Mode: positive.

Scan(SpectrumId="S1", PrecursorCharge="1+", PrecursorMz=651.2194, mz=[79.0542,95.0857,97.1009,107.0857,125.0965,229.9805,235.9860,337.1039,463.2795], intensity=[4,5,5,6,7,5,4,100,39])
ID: Ion formula probably C36H36NaO10+. Observed at 326 s.
Assigned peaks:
  79.0542 C6H7+
  95.0857 C7H11+
  97.1009 C7H13+
  107.0857 C8H11+
  337.1039 C18H18NaO5+

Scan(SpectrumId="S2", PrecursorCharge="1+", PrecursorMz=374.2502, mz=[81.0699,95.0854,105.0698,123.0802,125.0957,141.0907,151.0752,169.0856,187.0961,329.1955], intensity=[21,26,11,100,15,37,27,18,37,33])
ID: By mass alone: 105.0698 C8H9+, 95.0854 C7H11+, 81.0699 C6H9+. Observed at 334 s.

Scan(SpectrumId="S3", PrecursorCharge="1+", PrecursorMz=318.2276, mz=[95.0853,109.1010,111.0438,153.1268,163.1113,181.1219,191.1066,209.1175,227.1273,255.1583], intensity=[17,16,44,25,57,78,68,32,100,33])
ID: Ion C16H32NO5+, likely [M+NH4]+ of C16H28O5; structure open. Much of the strong signal is not assigned to this ion. Observed at 332 s.

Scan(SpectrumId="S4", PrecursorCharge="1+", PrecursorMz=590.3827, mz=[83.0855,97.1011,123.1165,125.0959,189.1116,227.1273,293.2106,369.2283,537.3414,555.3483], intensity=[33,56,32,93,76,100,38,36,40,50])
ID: Candidate ion formulas, none certain: C37H52NO5+, score 0.44. Precursor loses H2O + NH3 to 555.3483. By mass alone: 123.1165 C9H15+, 97.1011 C7H13+, 83.0855 C6H11+. Observed at 332 s.

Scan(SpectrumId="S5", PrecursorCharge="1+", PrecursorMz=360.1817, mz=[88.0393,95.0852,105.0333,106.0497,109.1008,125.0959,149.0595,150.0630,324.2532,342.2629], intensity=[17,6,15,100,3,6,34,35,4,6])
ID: By mass alone: 106.0497 C3H8NO3+, 95.0852 C7H11+, 88.0393 C3H6NO2+. Observed at 327 s.

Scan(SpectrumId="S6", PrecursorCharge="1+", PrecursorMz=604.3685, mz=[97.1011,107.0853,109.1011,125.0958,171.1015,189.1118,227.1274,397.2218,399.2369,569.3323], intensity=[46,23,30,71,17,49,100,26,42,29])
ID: Ion formula probably C30H54NO11+. Observed at 333 s.
Assigned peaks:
  97.1011 C7H13+
  107.0853 C8H11+
  109.1011 C8H13+
  171.1015 C9H15O3+
  189.1118 C9H17O4+
  227.1274 C12H19O4+
  397.2218 C21H33O7+
  399.2369 C21H35O7+
  569.3323 C30H49O10+ loss of H2O + NH3

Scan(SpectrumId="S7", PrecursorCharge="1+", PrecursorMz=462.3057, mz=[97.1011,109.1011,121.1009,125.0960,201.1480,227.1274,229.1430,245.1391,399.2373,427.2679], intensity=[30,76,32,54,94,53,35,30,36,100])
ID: Ion C23H44NO8+, likely [M+NH4]+ of C23H40O8; structure open. Observed at 329 s.
Assigned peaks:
  97.1011 C7H13+
  109.1011 C8H13+
  201.1480 C11H21O3+
  227.1274 C12H19O4+
  229.1430 C12H21O4+
  245.1391 C12H21O5+
  399.2373 C21H35O7+ loss of C2H9NO
  427.2679 C23H39O7+ loss of H2O + NH3

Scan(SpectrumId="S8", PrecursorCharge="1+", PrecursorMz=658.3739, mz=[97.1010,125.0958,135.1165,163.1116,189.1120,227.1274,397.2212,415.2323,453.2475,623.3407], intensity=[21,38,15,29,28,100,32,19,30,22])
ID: Ion formula probably C33H56NO12+. A better scan would help confirm this. Observed at 333 s.
Assigned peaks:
  97.1010 C7H13+
  135.1165 C10H15+
  163.1116 C11H15O+
  189.1120 C9H17O4+
  227.1274 C12H19O4+
  397.2212 C21H33O7+
  415.2323 C21H35O8+
  453.2475 C24H37O8+
  623.3407 C33H51O11+ loss of H2O + NH3

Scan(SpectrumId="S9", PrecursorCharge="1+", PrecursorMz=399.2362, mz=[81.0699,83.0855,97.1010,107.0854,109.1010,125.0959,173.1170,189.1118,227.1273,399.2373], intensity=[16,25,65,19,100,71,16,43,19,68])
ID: Ion C21H35O7+, likely [M+H]+ of C21H34O7; structure open. Observed at 328 s.
Assigned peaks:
  81.0699 C6H9+
  83.0855 C6H11+
  97.1010 C7H13+
  107.0854 C8H11+
  109.1010 C8H13+
  173.1170 C9H17O3+
  189.1118 C9H17O4+
  227.1273 C12H19O4+ loss of C9H16O3
  399.2373 precursor

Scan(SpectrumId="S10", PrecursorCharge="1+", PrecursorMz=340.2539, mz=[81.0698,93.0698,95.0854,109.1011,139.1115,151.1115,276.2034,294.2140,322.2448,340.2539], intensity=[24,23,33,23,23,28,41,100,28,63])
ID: Precursor loses H2O to 322.2448. By mass alone: 109.1011 C8H13+, 95.0854 C7H11+, 93.0698 C7H9+, 81.0698 C6H9+. Observed at 326 s.

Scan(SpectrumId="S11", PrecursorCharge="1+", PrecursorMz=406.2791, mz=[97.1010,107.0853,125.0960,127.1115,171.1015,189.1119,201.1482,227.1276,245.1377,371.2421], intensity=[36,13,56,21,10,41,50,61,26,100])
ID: Ion formula probably C20H40NO7+. Observed at 331 s.
Assigned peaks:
  97.1010 C7H13+
  107.0853 C8H11+
  127.1115 C8H15O+
  171.1015 C9H15O3+
  189.1119 C9H17O4+
  201.1482 C11H21O3+
  245.1377 C12H21O5+ loss of C8H19NO2
  371.2421 C20H35O6+ loss of H2O + NH3

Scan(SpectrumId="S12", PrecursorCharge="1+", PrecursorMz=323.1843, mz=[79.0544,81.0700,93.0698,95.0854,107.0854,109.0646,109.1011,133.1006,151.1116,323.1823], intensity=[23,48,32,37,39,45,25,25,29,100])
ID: Candidate ion formulas, none certain: C18H27O5+, score 0.40. By mass alone: 133.1006 C10H13+, 109.1011 C8H13+, 107.0854 C8H11+, 95.0854 C7H11+, 93.0698 C7H9+, 81.0700 C6H9+, 79.0544 C6H7+. Observed at 332 s.

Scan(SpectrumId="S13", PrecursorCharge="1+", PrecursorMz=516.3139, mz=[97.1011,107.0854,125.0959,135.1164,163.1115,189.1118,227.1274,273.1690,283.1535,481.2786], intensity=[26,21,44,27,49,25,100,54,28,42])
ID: Candidate ion formulas, none certain: C26H46NO9+, score 0.30. Precursor loses H2O + NH3 to 481.2786. By mass alone: 135.1164 C10H15+, 107.0854 C8H11+, 97.1011 C7H13+. Observed at 335 s.

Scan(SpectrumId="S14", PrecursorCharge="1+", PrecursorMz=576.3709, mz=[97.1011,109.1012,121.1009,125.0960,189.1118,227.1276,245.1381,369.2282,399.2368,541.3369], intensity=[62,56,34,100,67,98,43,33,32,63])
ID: Ion formula probably C29H54NO10+. Observed at 330 s.
Assigned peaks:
  97.1011 C7H13+
  109.1012 C8H13+
  189.1118 C9H17O4+
  227.1276 C12H19O4+
  245.1381 C12H21O5+
  369.2282 C20H33O6+
  399.2368 C21H35O7+ loss of C8H19NO3
  541.3369 C29H49O9+ loss of H2O + NH3

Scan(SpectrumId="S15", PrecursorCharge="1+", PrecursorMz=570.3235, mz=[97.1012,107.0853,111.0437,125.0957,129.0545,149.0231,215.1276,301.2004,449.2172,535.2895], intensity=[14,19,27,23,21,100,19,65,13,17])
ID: Ion formula probably C24H53NNaO10S+. Another ion of the same compound would help confirm this. Observed at 331 s.
Assigned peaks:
  97.1012 C7H13+
  107.0853 C8H11+
  111.0437 C6H7O2+
  129.0545 C6H9O3+
  149.0231 C8H5O3+
  215.1276 C11H19O4+
  301.2004 C16H29O5+

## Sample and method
Source given for the study: Homo sapiens
Acquired on: Q Exactive
Setting: house
Material: surface swab
Extract: ethanol
Dataset: Homechem LCMS data
Keywords: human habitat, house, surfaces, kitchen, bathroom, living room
